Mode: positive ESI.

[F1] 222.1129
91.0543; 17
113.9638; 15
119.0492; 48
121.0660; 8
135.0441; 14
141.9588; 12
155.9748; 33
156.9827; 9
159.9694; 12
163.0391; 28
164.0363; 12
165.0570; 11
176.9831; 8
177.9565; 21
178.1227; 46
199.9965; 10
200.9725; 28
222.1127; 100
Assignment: Composition C12H16NO3+; not identified further. Observed at 0.8 min.

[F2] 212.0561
84.9607; 11
88.0757; 27
95.0497; 6 C6H7O+
95.0862; 8
98.9760; 10
110.0601; 58 C6H8NO+
122.0613; 9
123.0446; 5 C7H7O2+ (C2H3NO3 lost)
136.0409; 9
138.0549; 97 C7H8NO2+ (C2H2O3 lost)
139.0404; 5
139.0597; 7
143.9981; 5
158.9987; 10
164.0341; 21 C8H6NO3+ (CH4O2 lost)
166.0499; 100 C8H8NO3+ (CH2O2 lost)
167.0553; 11
167.0725; 11
Assignment: Likely DIMBOA, COc1ccc2c(c1)OC(O)C(=O)N2O (C9H9NO5, [M+H]+). Likely class: Benzoxazines. Observed at 0.9 min.
Candidates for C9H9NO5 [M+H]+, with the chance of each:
DIMBOA, COc1ccc2c(c1)OC(O)C(=O)N2O, p=0.77
none of these, p=0.23

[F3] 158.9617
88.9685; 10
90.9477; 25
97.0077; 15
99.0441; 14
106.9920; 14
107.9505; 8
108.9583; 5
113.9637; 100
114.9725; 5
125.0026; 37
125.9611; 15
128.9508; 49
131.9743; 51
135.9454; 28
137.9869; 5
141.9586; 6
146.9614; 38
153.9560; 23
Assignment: Reads as inorganic or metal-containing ion. Observed at 1.0 min.

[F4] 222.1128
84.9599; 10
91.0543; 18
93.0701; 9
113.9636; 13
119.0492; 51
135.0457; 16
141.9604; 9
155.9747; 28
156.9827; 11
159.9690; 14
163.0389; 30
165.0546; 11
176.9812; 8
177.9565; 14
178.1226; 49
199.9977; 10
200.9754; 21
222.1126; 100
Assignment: Composition C12H16NO3+; not identified further. Observed at 0.9 min.

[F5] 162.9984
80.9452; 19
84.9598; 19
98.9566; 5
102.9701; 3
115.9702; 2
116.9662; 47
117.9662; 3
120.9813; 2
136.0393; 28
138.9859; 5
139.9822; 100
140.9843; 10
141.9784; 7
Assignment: Reads as inorganic or metal-containing ion. Observed at 0.9 min.

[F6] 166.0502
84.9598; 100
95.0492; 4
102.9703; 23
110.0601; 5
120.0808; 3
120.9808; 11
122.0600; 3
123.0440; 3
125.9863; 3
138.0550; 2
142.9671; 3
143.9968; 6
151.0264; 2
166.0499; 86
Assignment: Composition C8H8NO3+; not identified further. May be an in-source fragment. Some main peaks are unassigned, so the spectrum may be mixed. Observed at 1.0 min.

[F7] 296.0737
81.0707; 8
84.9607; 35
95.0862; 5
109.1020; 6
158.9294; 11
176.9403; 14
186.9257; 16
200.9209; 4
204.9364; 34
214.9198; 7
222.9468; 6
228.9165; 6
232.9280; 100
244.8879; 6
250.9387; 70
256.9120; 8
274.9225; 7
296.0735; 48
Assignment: Fragments with one fitting formula: 95.0862 C7H11+, 81.0707 C6H9+. Observed at 0.9 min.

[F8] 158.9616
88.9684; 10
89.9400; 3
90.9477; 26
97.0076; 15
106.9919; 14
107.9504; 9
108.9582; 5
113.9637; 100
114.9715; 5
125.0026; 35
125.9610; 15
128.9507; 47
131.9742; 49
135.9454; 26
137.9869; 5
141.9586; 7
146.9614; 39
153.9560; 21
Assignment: Reads as inorganic or metal-containing ion. Observed at 0.9 min.

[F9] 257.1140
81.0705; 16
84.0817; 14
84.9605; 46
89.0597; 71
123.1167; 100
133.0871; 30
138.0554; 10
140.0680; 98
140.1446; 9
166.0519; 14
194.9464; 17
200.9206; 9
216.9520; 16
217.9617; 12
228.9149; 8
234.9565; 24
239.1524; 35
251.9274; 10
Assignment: Best ion formula, uncertain: C11H17N2O5+. A better scan would help confirm this. Observed at 0.9 min.

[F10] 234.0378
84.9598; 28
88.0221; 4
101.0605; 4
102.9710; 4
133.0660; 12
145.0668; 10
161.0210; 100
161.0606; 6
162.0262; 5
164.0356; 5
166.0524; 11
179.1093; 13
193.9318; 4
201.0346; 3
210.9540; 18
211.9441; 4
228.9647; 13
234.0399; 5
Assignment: Composition C9H9NNaO5+; not identified further. Another ion of the same compound would help confirm this. Some main peaks are unassigned, so the spectrum may be mixed. Observed at 0.9 min.

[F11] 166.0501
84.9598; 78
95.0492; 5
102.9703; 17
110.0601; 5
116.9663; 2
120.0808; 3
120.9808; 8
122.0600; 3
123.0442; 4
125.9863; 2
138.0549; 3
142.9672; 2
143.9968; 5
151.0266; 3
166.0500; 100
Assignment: Composition C8H8NO3+; not identified further. May be an in-source fragment. Observed at 0.9 min.

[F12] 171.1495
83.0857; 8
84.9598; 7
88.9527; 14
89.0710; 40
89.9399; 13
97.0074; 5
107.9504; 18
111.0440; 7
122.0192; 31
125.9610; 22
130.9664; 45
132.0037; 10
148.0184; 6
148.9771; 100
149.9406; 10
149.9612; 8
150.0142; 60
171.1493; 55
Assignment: Best ion formula, uncertain: C9H19N2O+. A better scan would help confirm this. Some main peaks are unassigned, so the spectrum may be mixed. Observed at 0.9 min.

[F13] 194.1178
89.0598; 2
95.0492; 1
107.0492; 5 C7H7O+ (C4H9NO lost)
110.0602; 2
113.9637; 2
122.0602; 2
135.0441; 53 C8H7O2+ (C3H9N lost)
136.0477; 6
137.0475; 1
141.9702; 1
149.9613; 2
150.0550; 8 C8H8NO2+ (C3H8 lost)
166.0500; 12
170.9728; 2
172.9531; 2
177.0545; 2
178.0499; 12
194.1176; 100 C11H16NO2+ (precursor)
Assignment: C11H16NO2+; most likely C11H15NO2 as [M+H]+. No structure assigned. Observed at 1.0 min.

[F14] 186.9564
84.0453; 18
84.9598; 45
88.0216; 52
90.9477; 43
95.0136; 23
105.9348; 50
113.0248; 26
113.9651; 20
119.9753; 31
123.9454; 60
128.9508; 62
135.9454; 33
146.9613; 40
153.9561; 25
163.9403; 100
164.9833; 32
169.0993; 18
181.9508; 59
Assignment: Reads as inorganic or metal-containing ion. Observed at 0.9 min.

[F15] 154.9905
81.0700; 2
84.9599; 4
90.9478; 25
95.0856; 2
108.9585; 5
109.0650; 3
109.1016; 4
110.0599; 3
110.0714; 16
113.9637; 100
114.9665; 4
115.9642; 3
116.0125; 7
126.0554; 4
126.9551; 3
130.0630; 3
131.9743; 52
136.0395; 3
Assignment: Reads as inorganic or metal-containing ion. Observed at 0.9 min.

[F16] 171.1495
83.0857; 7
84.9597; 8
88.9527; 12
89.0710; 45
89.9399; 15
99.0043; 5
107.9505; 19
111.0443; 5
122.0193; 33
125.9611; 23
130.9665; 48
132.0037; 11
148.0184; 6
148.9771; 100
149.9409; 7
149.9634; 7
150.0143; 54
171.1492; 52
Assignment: Best ion formula, uncertain: C9H19N2O+. A better scan would help confirm this. Some main peaks are unassigned, so the spectrum may be mixed. Observed at 0.8 min.

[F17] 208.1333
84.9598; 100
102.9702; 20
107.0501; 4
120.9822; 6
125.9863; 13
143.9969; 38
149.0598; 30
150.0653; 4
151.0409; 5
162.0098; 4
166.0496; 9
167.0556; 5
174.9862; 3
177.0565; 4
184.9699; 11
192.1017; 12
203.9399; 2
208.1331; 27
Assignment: Best ion formula, uncertain: C12H18NO2+. Some main peaks are unassigned, so the spectrum may be mixed. Observed at 0.9 min.

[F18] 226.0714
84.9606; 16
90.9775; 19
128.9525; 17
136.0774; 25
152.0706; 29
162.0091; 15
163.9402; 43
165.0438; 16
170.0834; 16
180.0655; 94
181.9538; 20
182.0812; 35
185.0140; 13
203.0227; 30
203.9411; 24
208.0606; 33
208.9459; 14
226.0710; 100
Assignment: Best ion formula, uncertain: C10H12NO5+. A better scan would help confirm this. Some main peaks are unassigned, so the spectrum may be mixed. Observed at 0.9 min.

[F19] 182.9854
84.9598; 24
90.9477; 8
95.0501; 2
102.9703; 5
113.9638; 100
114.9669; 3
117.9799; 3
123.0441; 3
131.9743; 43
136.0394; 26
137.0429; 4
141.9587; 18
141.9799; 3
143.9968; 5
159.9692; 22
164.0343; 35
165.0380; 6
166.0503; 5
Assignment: Reads as inorganic or metal-containing ion. Observed at 0.9 min.

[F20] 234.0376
84.9562; 3
84.9597; 19
88.0222; 4
101.0609; 3
102.9713; 5
158.9293; 3
161.0209; 100 C7H6NaO3+ (C2H3NO2 lost)
162.0262; 6
166.9828; 2
175.1984; 3
177.0555; 7
179.1091; 17
194.0460; 3
210.9539; 27
221.8996; 3
228.9652; 11
230.9587; 4
234.0408; 5
Assignment: Likely DIMBOA, COc1ccc2c(c1)OC(O)C(=O)N2O (C9H9NO5, [M+Na]+). Another ion of the same compound would help confirm this. Observed at 1.0 min.

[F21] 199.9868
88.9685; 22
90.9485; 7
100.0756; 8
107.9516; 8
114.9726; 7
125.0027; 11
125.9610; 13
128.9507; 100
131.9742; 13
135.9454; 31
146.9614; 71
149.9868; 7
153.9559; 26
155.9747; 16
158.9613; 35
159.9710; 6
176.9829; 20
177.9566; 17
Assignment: Reads as inorganic or metal-containing ion. Observed at 0.9 min.

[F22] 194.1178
95.0492; 3 C6H7O+ (C5H9NO lost)
107.0492; 4 C7H7O+ (C4H9NO lost)
110.0600; 4 C6H8NO+ (C5H8O lost)
113.9637; 2
122.0601; 2 C7H8NO+ (C4H8O lost)
123.0441; 2
135.0441; 53 C8H7O2+ (C3H9N lost)
136.0476; 5
138.0550; 3 C7H8NO2+ (C4H8 lost)
149.9614; 1
150.0550; 8 C8H8NO2+ (C3H8 lost)
166.0500; 24
167.0535; 2
170.9727; 2
172.9529; 2
177.0552; 1
178.0499; 13
194.1176; 100 C11H16NO2+ (precursor)
Assignment: C11H16NO2+; most likely C11H15NO2 as [M+H]+. No structure assigned. Observed at 0.9 min.

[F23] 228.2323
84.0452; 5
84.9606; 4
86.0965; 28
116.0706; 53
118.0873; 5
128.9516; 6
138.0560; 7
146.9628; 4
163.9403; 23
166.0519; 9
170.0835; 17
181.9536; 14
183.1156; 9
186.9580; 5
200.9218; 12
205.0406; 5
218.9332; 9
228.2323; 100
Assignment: Best ion formula, uncertain: C14H30NO+. A better scan would help confirm this. Observed at 0.9 min.

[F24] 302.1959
81.0709; 6 C6H9+
84.0818; 4 C5H10N+
102.0914; 100 C5H12NO+
103.0947; 5
123.1169; 27 C9H15+
124.1215; 3
128.1086; 4
140.0725; 4
147.0440; 5 C9H7O2+
156.0787; 3
302.1955; 64 C15H28NO5+ (precursor)
Assignment: Tentatively CC1(C)CC(OC(=O)CCC(=O)O)CC(C)(C)N1CCO (C15H27NO5, [M+H]+). Observed at 0.8 min.
Candidates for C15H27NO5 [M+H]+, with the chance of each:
CC1(C)CC(OC(=O)CCC(=O)O)CC(C)(C)N1CCO, p=0.65
CC1(C)CC(O)CC(C)(C)N1CCOC(=O)CCC(=O)O, p=0.05
CCON1C(C)(C)CC(OC(=O)CCC(=O)O)CC1(C)C, p=0.04
CC(O)N1C(C)(C)CC(OC(=O)CCC(=O)O)CC1(C)C, p=0.03
none of these, p=0.23

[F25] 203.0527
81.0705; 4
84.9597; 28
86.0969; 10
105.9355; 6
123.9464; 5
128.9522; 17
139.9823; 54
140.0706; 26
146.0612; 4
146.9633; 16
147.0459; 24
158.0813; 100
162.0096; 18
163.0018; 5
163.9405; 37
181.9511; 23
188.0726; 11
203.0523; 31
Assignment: Best ion formula, uncertain: C6H12NaO6+. May be an in-source fragment. Some main peaks are unassigned, so the spectrum may be mixed. Observed at 0.9 min.

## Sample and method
Sample origin: Zea mays with Bacillus subtilis
Mass spectrometer: Q-Exactive
Preparation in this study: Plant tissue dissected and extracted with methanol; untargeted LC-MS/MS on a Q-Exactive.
Extract: methanol
Treatment: Bacillus subtilis inoculation
Material: corn plant tissue
Data set: Corn-Bacillus Interaction V
Repository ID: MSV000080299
